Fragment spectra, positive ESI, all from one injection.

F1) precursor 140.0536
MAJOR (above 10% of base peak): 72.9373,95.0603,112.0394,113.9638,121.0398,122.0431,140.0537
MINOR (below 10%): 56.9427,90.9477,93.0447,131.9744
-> Ion C6H7N2O2+, likely [M+H]+ of C6H6N2O2; structure open. What was isolated is the M+1 isotope of that ion. Estimated probability 0.86. RT 0.3 min.

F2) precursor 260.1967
MAJOR (above 10% of base peak): 84.0808 [C5H10N+],86.0964 [C5H12N+],129.1024 [C6H13N2O+],130.0501 [C5H8NO3+],147.0765 [C5H11N2O3+],147.1129 [C6H15N2O2+],243.1702 [C12H23N2O3+ (loss of NH3)],260.1967 [precursor]
MINOR (below 10%): 85.0842,101.1073 [C5H13N2+],130.0865 [C6H12NO2+]
-> [M+H]+ of C12H25N3O3; a weak lead is H-Lys-Leu-OH, CC(C)CC(NC(=O)C(N)CCCCN)C(=O)O or something close to it. Class: Carboxylic acids and derivatives. Estimated probability 0.56. RT 0.3 min.
Ranked candidates for C12H25N3O3 [M+H]+: H-Lys-Leu-OH, CC(C)CC(NC(=O)C(N)CCCCN)C(=O)O 0.56; Lysyl-Isoleucine, CCC(C)C(NC(=O)C(N)CCCCN)C(=O)O 0.04; not listed 0.40

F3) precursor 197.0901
MAJOR (above 10% of base peak): 73.0286 [C3H5O2+],85.0284 [C4H5O2+],96.0443 [C5H6NO+],98.0212 [C2H5NNaO2+ (loss of C5H9NO)],101.0596 [C5H9O2+ (loss of C2H5N2NaO)],110.0600 [C6H8NO+ (loss of CH6NNaO2)],115.0391 [C5H7O3+ (loss of C2H7N2Na)],126.0550 [C6H8NO2+ (loss of CH6NNaO)],133.0496,136.0371 [C5H7NNaO2+ (loss of C2H7NO)],138.0665,152.0712,152.0819,156.0643,171.0876,179.0817,180.0633 [C7H11NNaO3+ (loss of NH3)],180.0767,181.0260,197.0909 [precursor]
MINOR (below 10%): 87.0440 [C4H7O2+],181.0726
-> Tentative composition C7H14N2NaO3+. Another ion of the same compound would help confirm this. Estimated probability 0.73. RT 0.4 min.

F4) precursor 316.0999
MAJOR (above 10% of base peak): 70.0654 [C4H8N+],72.0810 [C4H10N+],84.0445 [C4H6NO+],84.0809 [C5H10N+],86.0964 [C5H12N+],116.0707 [C5H10NO2+],129.1023,130.0501 [C5H8NO3+],132.1022 [C6H14NO2+],143.1181,147.0765,159.0276,183.1497,196.0948 [C8H15NNaO3+],201.1238,226.0684 [C8H13NNaO5+ (loss of C3H6O3)],244.0794 [C8H15NNaO6+ (loss of C3H4O2)],316.1003 [precursor]
MINOR (below 10%): 102.0552 [C4H8NO2+],143.0318 [C4H8NaO4+],185.0920,229.1184
-> Ion formula C11H19NNaO8+; adduct and structure open. Class: Organooxygen compounds. Another ion of the same compound would help confirm this. Estimated probability 0.97. RT 0.4 min.

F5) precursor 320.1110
MAJOR (above 10% of base peak): 86.0965 [C5H12N+],138.0552 [C7H8NO2+],171.0503,173.1286,188.0683 [C9H11NNaO2+],230.0787 [C11H13NNaO3+ (loss of C3H6O3)],267.1336,302.0993 [C14H17NNaO5+ (loss of H2O)],320.1102 [precursor]
MINOR (below 10%): 60.0448 [C2H6NO+],70.0654 [C4H8N+],84.0808 [C5H10N+],113.0209 [C3H6NaO3+],129.1024,168.0656 [C8H10NO3+],172.0581 [C5H11NNaO4+],201.1232,221.1282,255.1334,260.0888 [C12H15NNaO4+ (loss of C2H4O2)],276.1075,301.1250
-> Ion C14H19NNaO6+, likely [M+Na]+ of C14H19NO6; structure open. Class: Carboxylic acids and derivatives. Estimated probability 0.90. RT 0.6 min.
Ranked candidates for C14H19NO6 [M+Na]+: O=C(O)C(Cc1ccccc1)NCC(=O)C(O)C(O)CO 0.15; O=CC(NC(Cc1ccccc1)C(=O)O)C(O)C(O)CO (in silico) 0.05; not listed 0.80

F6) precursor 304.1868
MAJOR (above 10% of base peak): 70.0654 [C4H8N+],86.0964 [C5H12N+],90.9767,101.0710 [C4H9N2O+],111.1168 [C8H15+],127.0503 [C5H7N2O2+],130.0499 [C5H8NO3+],132.1022 [C6H14NO2+],157.1334 [C8H17N2O+],176.0916 [C7H14NO4+],187.1444 [C9H19N2O2+],215.1390 [C10H19N2O3+ (loss of C3H7NO2)]
MINOR (below 10%): 110.0714 [C5H8N3+],130.0865 [C6H12NO2+],145.0611 [C5H9N2O3+],171.1124 [C8H15N2O2+],183.1135 [C9H15N2O2+],186.0761 [C8H12NO4+],191.1034 [C7H15N2O4+],225.1236 [C11H17N2O3+ (loss of C2H9NO2)],226.8932,253.8799
-> Tentative composition C13H26N3O5+. Another ion of the same compound would help confirm this. Estimated probability 0.71. RT 0.6 min.

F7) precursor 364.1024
MAJOR (above 10% of base peak): 70.0654 [C4H8N+],83.0493 [C5H7O+],95.0491 [C6H7O+],110.0714,111.0441 [C6H7O2+],129.0550 [C6H9O3+],146.0603 [C9H8NO+],148.0394 [C8H6NO2+],156.0768,167.0702 [C9H11O3+],172.0391 [C10H6NO2+],217.0707 [C9H13O6+]
MINOR (below 10%): 53.9263,69.0337 [C4H5O+],79.1135,83.9969,116.0708 [C5H10NO2+],209.0802 [C11H13O4+],301.8532,311.1605
-> Ion formula C17H18NO8+; adduct and structure open. Another ion of the same compound would help confirm this. Estimated probability 0.95. RT 0.6 min.

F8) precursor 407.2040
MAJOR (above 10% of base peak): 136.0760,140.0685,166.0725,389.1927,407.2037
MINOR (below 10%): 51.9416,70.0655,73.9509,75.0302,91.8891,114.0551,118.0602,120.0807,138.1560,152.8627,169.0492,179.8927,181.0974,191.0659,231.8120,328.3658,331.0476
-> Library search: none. Formula: undetermined. Neutral losses: H2O to 389.1927. Fragments with one fitting formula: 166.0725 C6H8N5O+, 136.0760 C8H10NO+, 120.0807 C8H10N+, 114.0551 C5H8NO2+, 70.0655 C4H8N+. RT 0.7 min.

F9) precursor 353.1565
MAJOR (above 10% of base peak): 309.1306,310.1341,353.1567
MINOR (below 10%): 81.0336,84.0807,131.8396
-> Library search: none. Formula: undetermined. Fragments with one fitting formula: 84.0807 C5H10N+, 81.0336 C5H5O+. RT 0.7 min.

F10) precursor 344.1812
MAJOR (above 10% of base peak): 70.0654 [C4H8N+],72.0809 [C4H10N+],86.0965 [C5H12N+],116.0707 [C5H10NO2+],118.0864 [C5H12NO2+],182.1289 [C9H16N3O+],183.1132 [C9H15N2O2+],201.1241 [C9H17N2O3+],229.1185 [C10H17N2O4+],231.0973 [C9H15N2O5+],327.2026
MINOR (below 10%): 83.0606 [C4H7N2+],117.0742,200.1400 [C9H18N3O2+],210.1239 [C10H16N3O2+],211.1082 [C10H15N2O3+],213.0870 [C9H13N2O4+]
-> [M+H]+ of C15H25N3O6; a weak lead is Leu-Asp-Pro, CC(C)CC(N)C(=O)NC(CC(=O)O)C(=O)N1CCCC1C(=O)O or something close to it. Estimated probability 0.51. RT 0.7 min.
Ranked candidates for C15H25N3O6 [M+H]+: Leu-Asp-Pro, CC(C)CC(N)C(=O)NC(CC(=O)O)C(=O)N1CCCC1C(=O)O 0.17; Ile-Asp-Pro, CCC(C)C(N)C(=O)NC(CC(=O)O)C(=O)N1CCCC1C(=O)O 0.06; not listed 0.77

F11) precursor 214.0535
MAJOR (above 10% of base peak): 70.0654 [C4H8N+],88.0757,110.0602 [C6H8NO+],154.0322 [C7H8NOS+ (loss of C2H4O2)],169.1336,196.0431 [C9H10NO2S+ (loss of H2O)],214.0528 [precursor]
MINOR (below 10%): 84.9597,88.8638,108.0445 [C6H6NO+],112.1126,113.9469,205.2246
-> Tentatively N-(4-hydroxy-3-methylsulfinylphenyl)acetamide, CC(=O)Nc1ccc(O)c(S(C)=O)c1 (C9H11NO3S, [M+H]+). Estimated probability 0.62. RT 1.0 min.
Ranked candidates for C9H11NO3S [M+H]+: N-(4-hydroxy-3-methylsulfinylphenyl)acetamide, CC(=O)Nc1ccc(O)c(S(C)=O)c1 0.62; not listed 0.38

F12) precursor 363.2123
MAJOR (above 10% of base peak): 150.0914 [C9H12NO+],152.1071 [C9H14NO+],164.1071 [C10H14NO+],186.1126 [C9H16NO3+],200.1289 [C10H18NO3+],263.1753 [C15H23N2O2+],309.1805 [C16H25N2O4+ (loss of 3 H2O)],310.1841,327.1912 [C16H27N2O5+ (loss of 2 H2O)]
MINOR (below 10%): 84.9942,86.0964 [C5H12N+],88.9182,90.9765,96.0442 [C5H6NO+],126.0044,210.1128,231.1701 [C11H23N2O3+],251.2429,281.1857 [C15H25N2O3+ (loss of CH6O4)],300.9696,306.1459,358.1992
-> Ion C16H31N2O7+, likely [M+H]+ of C16H30N2O7; structure open. Estimated probability 0.72. RT 1.1 min.

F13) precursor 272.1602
MAJOR (above 10% of base peak): 69.0701 [C5H9+],84.9598,86.0965 [C5H12N+],96.0443 [C5H6NO+],98.0237 [C4H4NO2+],110.0237 [C5H4NO2+],113.0711 [C5H9N2O+],116.0706 [C5H10NO2+],121.0649 [C8H9O+],126.0222,141.0662 [C6H9N2O2+],141.1025 [C7H13N2O+],149.0598 [C9H9O2+],166.0863 [C9H12NO2+],174.9002,192.9111,212.0919 [C10H14NO4+ (loss of C2H8N2)],213.0957,213.1235 [C10H17N2O3+ (loss of C2H5NO)],229.1181 [C10H17N2O4+ (loss of C2H5N)],248.9004,255.1338 [C12H19N2O4+ (loss of NH3)]
-> Tentative composition C12H22N3O4+. Estimated probability 0.55. RT 1.1 min.

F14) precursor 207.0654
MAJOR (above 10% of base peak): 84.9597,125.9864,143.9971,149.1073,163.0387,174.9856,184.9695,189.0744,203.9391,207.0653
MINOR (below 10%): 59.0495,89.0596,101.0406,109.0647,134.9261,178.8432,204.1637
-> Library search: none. Formula: undetermined. Fragments with one fitting formula: 109.0647 C7H9O+, 59.0495 C3H7O+. RT 1.2 min.

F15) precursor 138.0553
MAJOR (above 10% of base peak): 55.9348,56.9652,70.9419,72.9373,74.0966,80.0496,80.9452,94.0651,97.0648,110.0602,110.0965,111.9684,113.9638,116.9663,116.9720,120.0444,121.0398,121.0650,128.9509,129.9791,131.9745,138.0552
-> Ion formula C7H8NO2+; adduct and structure open. Much of the strong signal is not assigned to this ion. RT 2.3 min.

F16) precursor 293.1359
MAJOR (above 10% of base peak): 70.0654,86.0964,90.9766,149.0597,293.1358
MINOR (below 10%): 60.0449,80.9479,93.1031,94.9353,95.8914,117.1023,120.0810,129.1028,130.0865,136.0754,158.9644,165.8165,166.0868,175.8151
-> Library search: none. Formula: undetermined. Fragments with one fitting formula: 136.0754 C8H10NO+, 130.0865 C6H12NO2+, 129.1028 C6H13N2O+, 120.0810 C8H10N+, 117.1023 C5H13N2O+, 86.0964 C5H12N+, 70.0654 C4H8N+, 60.0449 C2H6NO+. RT 2.3 min.

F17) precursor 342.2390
MAJOR (above 10% of base peak): 70.0654 [C4H8N+],86.0964 [C5H12N+],89.0597,116.0707 [C5H10NO2+],133.0861,199.1807 [C11H23N2O+],227.1752 [C12H23N2O2+],327.2007
MINOR (below 10%): 117.0741,132.1021 [C6H14NO2+],177.1125,200.1840
-> [M+H]+ of C17H31N3O4; a weak lead is Ile-Ile-Pro, CCC(C)C(N)C(=O)NC(C(=O)N1CCCC1C(=O)O)C(C)CC or something close to it. Class: Carboxylic acids and derivatives. Estimated probability 0.52. RT 2.3 min.
Ranked candidates for C17H31N3O4 [M+H]+: Ile-Ile-Pro, CCC(C)C(N)C(=O)NC(C(=O)N1CCCC1C(=O)O)C(C)CC 0.25; Ile-Leu-Pro, CCC(C)C(N)C(=O)NC(CC(C)C)C(=O)N1CCCC1C(=O)O 0.08; Leu-Ile-Pro, CCC(C)C(NC(=O)C(N)CC(C)C)C(=O)N1CCCC1C(=O)O 0.05; Leu-Leu-Pro, CC(C)CC(N)C(=O)NC(CC(C)C)C(=O)N1CCCC1C(=O)O 0.05; not listed 0.57

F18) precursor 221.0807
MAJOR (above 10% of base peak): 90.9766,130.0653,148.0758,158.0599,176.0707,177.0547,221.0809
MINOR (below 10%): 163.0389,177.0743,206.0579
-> Tentative composition C12H13O4+. This spectrum alone may not be enough to confirm it. Much of the strong signal is not assigned to this ion. RT 2.4 min.

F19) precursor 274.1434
MAJOR (above 10% of base peak): 202.0866 [C12H12NO2+ (loss of C4H8O)],256.1331 [C16H18NO2+ (loss of H2O)],274.1434 [precursor]
MINOR (below 10%): 72.0811 [C4H10N+],76.9845,84.0809 [C5H10N+],86.0964 [C5H12N+],91.8893,95.0855 [C7H11+],133.1018 [C10H13+],137.0599 [C8H9O2+],140.1151,145.1012 [C11H13+],168.1016 [C9H14NO2+],172.0759 [C11H10NO+],201.2295,203.0904,207.2334,223.2346,224.1067 [C15H14NO+ (loss of CH6O2)],248.8055,257.1379
-> Ion C16H20NO3+, likely [M+H]+ of C16H19NO3; structure open. Class: Quinolines and derivatives. Estimated probability 0.79. RT 2.4 min.
Ranked candidates: Edulinine, COc1c(CC(O)C(C)(C)O)c(=O)n(C)c2ccccc12 as [M+H-H2O]+ 0.08; Orijanone, COc1c(CC(=O)C(C)C)c(=O)n(C)c2ccccc12 as [M+H]+ 0.07; COc1c2c(nc3c(C)cccc13)OC(C(C)(C)O)C2 as [M+H]+ (in silico) 0.04; COc1c(CC2OC2(C)C)c(=O)n(C)c2ccccc12 as [M+H]+ 0.04; not listed 0.77

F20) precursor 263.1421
MAJOR (above 10% of base peak): 86.0964 [C5H12N+],91.8880,120.0810 [C8H10N+],122.0716,150.0585 [C5H12NO2S+],169.0863 [C9H13O3+ (loss of C2H10N2S)],219.1131
MINOR (below 10%): 80.9478,84.0810 [C5H10N+],87.8995,91.8905,102.9229,104.0529 [C4H10NS+],108.8651,114.0169,118.9332,136.1091,158.0070,263.1421 [precursor]
-> Ion C11H23N2O3S+, likely [M+H]+ of C11H22N2O3S; structure open. Class: Carboxylic acids and derivatives. Estimated probability 0.82. RT 2.5 min.

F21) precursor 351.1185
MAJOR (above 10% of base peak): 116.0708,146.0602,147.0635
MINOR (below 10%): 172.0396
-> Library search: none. Ranked ion formulas (unconfirmed): C16H19N2O7+ (score 0.63, explains 71%). The first would be C16H18N2O7 as [M+H]+. Assuming C16H19N2O7+: fragment formulas: 172.0396 C10H6NO2+, 146.0602 C9H8NO+, 116.0708 C5H10NO2+. RT 2.5 min.

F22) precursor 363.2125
MAJOR (above 10% of base peak): 72.0810 [C4H10N+],86.0966 [C5H12N+],90.9766,150.0915 [C9H12NO+],152.1071 [C9H14NO+],158.9639,164.1071 [C10H14NO+],186.1129 [C9H16NO3+],309.1806 [C16H25N2O4+ (loss of 3 H2O)],310.1845
MINOR (below 10%): 70.0653 [C4H8N+],116.0707 [C5H10NO2+],120.0809 [C8H10N+],124.1123 [C8H14N+],168.1020 [C9H14NO2+],200.1286 [C10H18NO3+],210.1125,231.1699 [C11H23N2O3+],241.1544 [C12H21N2O3+],281.1855 [C15H25N2O3+ (loss of CH6O4)],327.1916 [C16H27N2O5+ (loss of 2 H2O)],345.2016 [C16H29N2O6+ (loss of H2O)]
-> Ion C16H31N2O7+, likely [M+H]+ of C16H30N2O7; structure open. Estimated probability 0.73. RT 2.6 min.

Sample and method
Source: Homo sapiens
Acquired on: Q Exactive
Run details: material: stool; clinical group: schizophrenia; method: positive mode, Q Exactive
Dataset: Schizophrenia and aging study
